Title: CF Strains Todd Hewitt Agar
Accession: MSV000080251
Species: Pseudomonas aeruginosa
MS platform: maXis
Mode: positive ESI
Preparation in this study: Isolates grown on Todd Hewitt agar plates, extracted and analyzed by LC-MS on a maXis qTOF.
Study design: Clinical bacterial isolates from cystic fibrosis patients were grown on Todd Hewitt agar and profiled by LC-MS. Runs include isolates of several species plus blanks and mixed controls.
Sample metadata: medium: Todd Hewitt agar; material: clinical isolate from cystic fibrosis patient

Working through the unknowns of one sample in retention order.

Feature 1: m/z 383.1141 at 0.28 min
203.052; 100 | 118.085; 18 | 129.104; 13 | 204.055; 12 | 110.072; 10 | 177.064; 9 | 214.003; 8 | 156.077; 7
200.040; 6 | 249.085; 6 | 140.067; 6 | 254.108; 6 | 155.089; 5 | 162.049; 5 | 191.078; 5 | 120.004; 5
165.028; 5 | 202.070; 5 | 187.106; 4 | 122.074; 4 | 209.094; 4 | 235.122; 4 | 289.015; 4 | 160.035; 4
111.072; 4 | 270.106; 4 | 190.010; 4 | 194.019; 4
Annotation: Precursor loses C6H12O6 to 203.052. Low-mass fragments fit 118.085 C5H12NO2+.

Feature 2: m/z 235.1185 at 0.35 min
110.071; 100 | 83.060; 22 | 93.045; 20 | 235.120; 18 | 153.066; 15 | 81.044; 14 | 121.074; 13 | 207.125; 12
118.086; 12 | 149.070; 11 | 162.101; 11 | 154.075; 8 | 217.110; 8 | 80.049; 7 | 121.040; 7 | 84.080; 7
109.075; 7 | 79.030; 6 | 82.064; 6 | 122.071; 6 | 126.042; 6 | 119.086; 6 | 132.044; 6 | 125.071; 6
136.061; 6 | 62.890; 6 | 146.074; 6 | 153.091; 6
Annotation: [M+H]+ of C11H14N4O2, probably Cyclo(his-pro), O=C1C(Cc2cnc[nH]2)N=C(O)C2CCCN12. Confidence 0.75.
Structure candidates for C11H14N4O2 [M+H]+, most likely first: Cyclo(his-pro), O=C1C(Cc2cnc[nH]2)N=C(O)C2CCCN12: 0.75; not listed: 0.25
Fragment ions: 79.030 C4H3N2+; 80.049 C5H6N+; 81.044 C4H5N2+ (piece *Cc1cnc[nH]1); 82.064 C5H8N+; 83.060 C4H7N2+ (piece *Cc1cnc[nH]1); 84.080 C5H10N+; 93.045 C5H5N2+; 109.075 C6H9N2+; 110.071 C5H8N3+ histidine immonium; 118.086 C5H12NO2+; 119.086 C9H11+; 121.040 C6H5N2O+; 122.071 C6H8N3+; 125.071 C6H9N2O+; 132.044 C8H6NO+; 149.070 C8H9N2O+ loss of C3H6N2O; 153.066 C7H9N2O2+ (piece *C1N=C(O)C2CCCN2C1=O); 153.091 C9H13O2+ loss of C2H2N4; 162.101 C9H12N3+ loss of C2H3NO2; 235.120 C11H15N4O2+ (precursor)

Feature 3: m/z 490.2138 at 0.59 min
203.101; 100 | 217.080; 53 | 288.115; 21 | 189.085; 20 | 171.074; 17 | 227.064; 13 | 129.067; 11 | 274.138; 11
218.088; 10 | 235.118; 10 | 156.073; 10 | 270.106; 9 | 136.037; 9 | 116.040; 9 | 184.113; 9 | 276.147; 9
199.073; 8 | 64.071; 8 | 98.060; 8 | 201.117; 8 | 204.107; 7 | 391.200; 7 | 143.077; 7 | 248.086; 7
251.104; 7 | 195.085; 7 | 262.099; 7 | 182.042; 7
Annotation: Unassigned.

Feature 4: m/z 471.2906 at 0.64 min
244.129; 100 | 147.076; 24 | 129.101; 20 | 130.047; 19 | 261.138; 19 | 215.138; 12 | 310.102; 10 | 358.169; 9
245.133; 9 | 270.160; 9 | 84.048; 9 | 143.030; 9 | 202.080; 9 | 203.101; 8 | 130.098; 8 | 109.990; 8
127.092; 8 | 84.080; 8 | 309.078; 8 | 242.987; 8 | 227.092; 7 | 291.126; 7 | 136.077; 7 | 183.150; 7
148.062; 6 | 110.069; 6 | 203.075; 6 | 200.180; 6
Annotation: Best ion formula, uncertain: C21H39N6O6+. A better scan would help confirm this. Confidence 0.56.
Fragment ions: 84.080 C5H10N+; 129.101 C6H13N2O+; 147.076 C5H11N2O3+; 183.150 C10H19N2O+; 203.075 C6H11N4O4+; 203.101 C8H15N2O4+; 215.138 C10H19N2O3+; 244.129 C10H18N3O4+; 358.169 C14H24N5O6+

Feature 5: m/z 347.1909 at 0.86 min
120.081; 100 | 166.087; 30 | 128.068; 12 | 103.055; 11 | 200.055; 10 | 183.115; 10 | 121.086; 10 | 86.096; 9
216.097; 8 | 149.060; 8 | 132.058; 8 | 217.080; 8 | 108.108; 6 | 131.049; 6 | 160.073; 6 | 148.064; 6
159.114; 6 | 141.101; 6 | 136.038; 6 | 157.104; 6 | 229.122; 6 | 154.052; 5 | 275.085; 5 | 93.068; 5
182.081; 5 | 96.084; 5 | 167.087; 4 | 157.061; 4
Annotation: Best ion formula, uncertain: C14H27N4O6+. The call may need more than this one scan. Confidence 0.64.
Structure candidates for C14H26N4O6 [M+H]+, most likely first: Ile-Asn-Thr, CCC(C)C(N)C(=O)NC(CC(N)=O)C(=O)NC(C(=O)O)C(C)O: 0.21; not listed: 0.79
Fragment ions: 86.096 C5H12N+; 103.055 C8H7+; 120.081 C8H10N+; 131.049 C9H7O+; 136.038 C7H6NO2+; 141.101 C7H13N2O+; 149.060 C9H9O2+; 157.061 C6H9N2O3+; 159.114 C7H15N2O2+; 166.087 C9H12NO2+; 182.081 C9H12NO3+; 200.055 C8H10NO5+; 216.097 C8H14N3O4+; 217.080 C8H13N2O5+

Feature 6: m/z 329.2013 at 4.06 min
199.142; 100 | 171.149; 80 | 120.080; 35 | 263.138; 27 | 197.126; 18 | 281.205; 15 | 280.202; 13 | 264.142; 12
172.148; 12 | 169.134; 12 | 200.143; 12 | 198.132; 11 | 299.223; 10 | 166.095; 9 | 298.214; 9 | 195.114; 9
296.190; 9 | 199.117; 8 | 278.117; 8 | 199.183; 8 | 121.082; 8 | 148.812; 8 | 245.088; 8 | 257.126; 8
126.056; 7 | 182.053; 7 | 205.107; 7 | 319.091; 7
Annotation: Low-mass fragments fit 126.056 C6H8NO2+, 120.080 C8H10N+. Commonly read as 120.080 (phenylalanine immonium), though other structures fit. Tentative formulas, best first: C15H29N4O2S+, score 0.09.

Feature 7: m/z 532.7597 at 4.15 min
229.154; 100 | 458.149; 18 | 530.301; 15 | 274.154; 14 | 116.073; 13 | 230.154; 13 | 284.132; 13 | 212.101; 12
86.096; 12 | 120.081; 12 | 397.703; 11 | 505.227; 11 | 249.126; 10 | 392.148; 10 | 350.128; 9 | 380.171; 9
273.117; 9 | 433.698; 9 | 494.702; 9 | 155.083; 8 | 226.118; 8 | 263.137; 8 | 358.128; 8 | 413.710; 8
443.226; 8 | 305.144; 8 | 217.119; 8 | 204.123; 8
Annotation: Low-mass fragments fit 120.081 C8H10N+, 86.096 C5H12N+.

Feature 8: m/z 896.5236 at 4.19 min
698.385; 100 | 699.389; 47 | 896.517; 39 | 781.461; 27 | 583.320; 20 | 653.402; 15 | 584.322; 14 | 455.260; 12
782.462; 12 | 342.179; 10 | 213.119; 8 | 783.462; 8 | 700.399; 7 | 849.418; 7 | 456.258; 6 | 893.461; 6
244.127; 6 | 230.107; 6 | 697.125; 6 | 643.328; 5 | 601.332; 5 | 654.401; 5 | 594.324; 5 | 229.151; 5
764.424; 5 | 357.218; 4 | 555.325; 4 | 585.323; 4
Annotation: Best ion formula, uncertain: C45H70N9O10+. Confidence 0.56.
Fragment ions: 783.462 C41H63N6O9+; 896.517 C45H70N9O10+ (precursor)

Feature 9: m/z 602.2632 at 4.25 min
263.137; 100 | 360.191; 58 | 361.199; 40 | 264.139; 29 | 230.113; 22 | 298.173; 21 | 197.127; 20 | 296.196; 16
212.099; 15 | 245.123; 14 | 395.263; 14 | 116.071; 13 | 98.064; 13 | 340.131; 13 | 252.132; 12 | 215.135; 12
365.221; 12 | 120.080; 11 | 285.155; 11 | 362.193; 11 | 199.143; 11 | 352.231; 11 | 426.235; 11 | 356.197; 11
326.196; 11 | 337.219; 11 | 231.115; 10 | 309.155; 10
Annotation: Likely formula C29H39N5O7S ([M+H]+, ion C29H40N5O7S+). A better scan would help confirm this. Confidence 0.85.
Structure candidates for C29H39N5O7S [M+H]+, most likely first: CSCCC(NC(=O)C1CCC(=O)N1)C(=O)N1CCCC1C(=O)NC(Cc1ccccc1)C(=O)N1CCCC1C(=O)O (in silico): 0.12; not listed: 0.88
Fragment ions: 116.071 C5H10NO2+; 120.080 C8H10N+; 197.127 C10H17N2O2+; 199.143 C10H19N2O2+; 230.113 C9H16N3O4+; 245.123 C9H17N4O4+; 252.132 C12H18N3O3+; 263.137 C14H19N2O3+; 285.155 C12H21N4O4+; 296.196 C15H26N3O3+; 340.131 C15H22N3O4S+

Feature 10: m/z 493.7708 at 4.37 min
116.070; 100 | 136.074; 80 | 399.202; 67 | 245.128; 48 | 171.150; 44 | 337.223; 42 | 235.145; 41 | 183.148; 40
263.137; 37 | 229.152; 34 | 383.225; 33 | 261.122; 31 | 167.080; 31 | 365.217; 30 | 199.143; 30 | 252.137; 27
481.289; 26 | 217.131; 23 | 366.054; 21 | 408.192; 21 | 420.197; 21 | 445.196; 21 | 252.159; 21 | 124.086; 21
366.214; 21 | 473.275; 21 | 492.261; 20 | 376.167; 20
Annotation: Low-mass fragments fit 171.150 C9H19N2O+, 116.070 C5H10NO2+.

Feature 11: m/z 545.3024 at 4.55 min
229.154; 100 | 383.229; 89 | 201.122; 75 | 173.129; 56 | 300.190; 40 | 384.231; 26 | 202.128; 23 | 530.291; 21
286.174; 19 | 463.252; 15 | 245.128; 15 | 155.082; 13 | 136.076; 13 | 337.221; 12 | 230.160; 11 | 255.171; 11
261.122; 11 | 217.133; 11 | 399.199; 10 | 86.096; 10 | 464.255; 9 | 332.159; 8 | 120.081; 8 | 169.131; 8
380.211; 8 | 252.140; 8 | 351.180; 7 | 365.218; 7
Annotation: Low-mass fragments fit 136.076 C8H10NO+, 120.081 C8H10N+, 86.096 C5H12N+.

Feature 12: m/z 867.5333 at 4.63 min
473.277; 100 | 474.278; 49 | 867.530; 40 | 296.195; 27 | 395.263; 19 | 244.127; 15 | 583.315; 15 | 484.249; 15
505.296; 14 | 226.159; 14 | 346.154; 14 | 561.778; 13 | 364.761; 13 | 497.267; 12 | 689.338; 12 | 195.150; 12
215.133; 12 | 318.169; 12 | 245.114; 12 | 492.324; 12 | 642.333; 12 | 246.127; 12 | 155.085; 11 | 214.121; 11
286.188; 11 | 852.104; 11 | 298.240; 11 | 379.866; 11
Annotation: Likely formula C45H70N8O9 ([M+H]+, ion C45H71N8O9+). A better scan would help confirm this. Confidence 0.75.
Fragment ions: 155.085 C12H11+; 195.150 C11H19N2O+; 226.159 C16H20N+; 246.127 C18H16N+; 286.188 C12H24N5O3+; 296.195 C15H26N3O3+; 642.333 C34H48N3O9+; 867.530 C45H71N8O9+ (precursor)

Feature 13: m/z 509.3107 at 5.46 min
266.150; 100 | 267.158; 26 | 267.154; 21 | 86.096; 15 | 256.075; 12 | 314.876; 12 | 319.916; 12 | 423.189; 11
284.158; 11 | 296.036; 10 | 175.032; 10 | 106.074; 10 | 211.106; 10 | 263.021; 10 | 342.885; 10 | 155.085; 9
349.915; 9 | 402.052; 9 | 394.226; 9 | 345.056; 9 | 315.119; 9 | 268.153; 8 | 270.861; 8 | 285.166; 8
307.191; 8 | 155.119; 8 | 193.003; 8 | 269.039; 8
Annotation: Best ion formula, uncertain: C32H42N2NaO2+. A better scan would help confirm this. Confidence 0.85.
Fragment ions: 86.096 C5H12N+; 155.085 C12H11+; 256.075 C18H10NO+; 266.150 C16H21NNaO+

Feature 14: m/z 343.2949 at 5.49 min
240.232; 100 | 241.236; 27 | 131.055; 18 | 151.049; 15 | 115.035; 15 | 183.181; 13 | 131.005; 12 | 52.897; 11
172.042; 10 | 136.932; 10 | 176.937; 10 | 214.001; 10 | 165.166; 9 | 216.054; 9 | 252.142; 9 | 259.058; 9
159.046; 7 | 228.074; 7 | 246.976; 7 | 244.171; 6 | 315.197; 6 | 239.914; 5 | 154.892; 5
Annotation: Composition C19H39N2O3+; not identified further. Some main peaks are unassigned, so the spectrum may be mixed.

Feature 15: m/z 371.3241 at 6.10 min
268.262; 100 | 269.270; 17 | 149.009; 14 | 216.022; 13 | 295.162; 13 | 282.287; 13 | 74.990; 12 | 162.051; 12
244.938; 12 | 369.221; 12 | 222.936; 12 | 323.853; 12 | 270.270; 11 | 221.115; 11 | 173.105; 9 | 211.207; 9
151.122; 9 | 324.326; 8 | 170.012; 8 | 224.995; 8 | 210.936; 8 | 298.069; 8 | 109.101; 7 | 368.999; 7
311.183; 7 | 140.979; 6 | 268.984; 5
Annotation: Composition C21H43N2O3+; not identified further. A better scan would help confirm this. Some main peaks are unassigned, so the spectrum may be mixed.
